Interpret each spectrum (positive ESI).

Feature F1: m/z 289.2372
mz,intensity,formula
81.068,24,
84.089,18,
95.086,67,C7H11+
109.102,31,C8H13+
123.114,22,
179.178,48,C13H23+
197.189,99,C13H25O+ (C3H8O3 lost)
215.208,14,
271.225,100,C16H31O3+ (H2O lost)
278.921,20,
ID: Likely formula C16H32O4 ([M+H]+, ion C16H33O4+). A better scan would help confirm this. tR 6.0 min.

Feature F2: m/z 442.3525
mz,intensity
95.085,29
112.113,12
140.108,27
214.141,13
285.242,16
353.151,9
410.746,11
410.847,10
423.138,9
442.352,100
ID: Tentative composition C25H48NO5+. tR 5.6 min.

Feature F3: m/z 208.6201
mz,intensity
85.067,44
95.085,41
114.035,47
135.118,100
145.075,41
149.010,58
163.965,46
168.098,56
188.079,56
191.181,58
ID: Unassigned. tR 6.0 min.

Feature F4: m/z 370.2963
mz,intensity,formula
85.029,24,C4H5O2+
209.192,21,C14H25O+
268.261,91,C17H34NO+
269.269,10,
277.111,10,
280.943,12,
318.026,13,
360.384,14,
366.869,15,
370.298,100,C21H40NO4+ (precursor)
ID: Tentative composition C21H40NO4+. tR 5.3 min.

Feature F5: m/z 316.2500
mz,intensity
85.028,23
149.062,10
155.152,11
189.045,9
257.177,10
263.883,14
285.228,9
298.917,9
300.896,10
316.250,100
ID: Tentative composition C17H34NO4+. A better scan would help confirm this. tR 4.4 min.

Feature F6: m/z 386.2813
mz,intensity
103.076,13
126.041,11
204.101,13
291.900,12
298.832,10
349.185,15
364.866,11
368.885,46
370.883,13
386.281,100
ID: No confident match or formula. tR 4.4 min.

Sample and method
Organism or sample type: Homo sapiens
Mass spectrometer: maXis
This injection: clinical group: healthy; method: C18 reverse phase, ESI positive, maXis; extract: ethanol-water 1:1; material: facial skin swab
Title: Shiseido skin samples
